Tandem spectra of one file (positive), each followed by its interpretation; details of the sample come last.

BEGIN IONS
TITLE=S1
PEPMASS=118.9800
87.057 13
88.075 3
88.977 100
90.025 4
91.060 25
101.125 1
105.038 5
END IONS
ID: Reads as inorganic or metal-containing ion. This scan alone may not settle the call. Estimated probability 0.78. RT = 11.7 min

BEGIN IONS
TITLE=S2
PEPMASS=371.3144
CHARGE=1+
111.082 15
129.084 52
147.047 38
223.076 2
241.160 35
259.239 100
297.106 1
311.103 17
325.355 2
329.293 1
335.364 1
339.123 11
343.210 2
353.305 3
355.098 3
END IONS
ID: Ion formula probably C22H43O4+. This scan alone may not settle the call. Much of the strong signal is not assigned to this ion. RT = 11.7 min

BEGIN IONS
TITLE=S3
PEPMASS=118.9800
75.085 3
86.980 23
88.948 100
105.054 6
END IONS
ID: Reads as inorganic or metal-containing ion. Estimated probability 0.65. RT = 11.7 min

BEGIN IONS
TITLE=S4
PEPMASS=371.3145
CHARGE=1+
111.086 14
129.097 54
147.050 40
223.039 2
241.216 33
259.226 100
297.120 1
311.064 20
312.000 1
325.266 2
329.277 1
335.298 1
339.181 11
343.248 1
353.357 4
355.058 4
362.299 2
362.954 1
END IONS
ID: Ion formula probably C22H43O4+. This scan alone may not settle the call. Much of the strong signal is not assigned to this ion. RT = 11.7 min

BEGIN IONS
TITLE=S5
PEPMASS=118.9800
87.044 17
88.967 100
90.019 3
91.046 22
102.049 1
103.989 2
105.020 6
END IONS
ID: Reads as inorganic or metal-containing ion. This scan alone may not settle the call. Estimated probability 0.78. RT = 11.7 min

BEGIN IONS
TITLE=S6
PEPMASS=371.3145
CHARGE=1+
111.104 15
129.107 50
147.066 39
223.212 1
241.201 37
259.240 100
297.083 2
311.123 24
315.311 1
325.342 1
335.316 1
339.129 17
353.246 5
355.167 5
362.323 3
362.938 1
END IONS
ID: Ion formula probably C22H43O4+. This scan alone may not settle the call. Much of the strong signal is not assigned to this ion. RT = 11.7 min

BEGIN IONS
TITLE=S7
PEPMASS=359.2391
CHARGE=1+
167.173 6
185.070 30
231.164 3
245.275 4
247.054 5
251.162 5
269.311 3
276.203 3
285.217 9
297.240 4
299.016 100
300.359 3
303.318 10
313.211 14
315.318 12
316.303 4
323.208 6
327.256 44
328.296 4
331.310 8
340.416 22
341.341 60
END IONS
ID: Reads as siloxane background ion. This scan alone may not settle the call. Estimated probability 0.93. RT = 11.7 min

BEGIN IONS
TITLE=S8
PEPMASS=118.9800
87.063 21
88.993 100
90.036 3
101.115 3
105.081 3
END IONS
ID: Reads as inorganic or metal-containing ion. This scan alone may not settle the call. Estimated probability 0.78. RT = 11.7 min

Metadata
Organism or sample type: Homo sapiens
MS platform: LTQ Orbitrap Velos (Thermo Scientific)
This injection: material: maternal plasma
Dataset: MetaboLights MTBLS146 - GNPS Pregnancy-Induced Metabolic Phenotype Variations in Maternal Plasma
Tags: Homo sapiens
Accession: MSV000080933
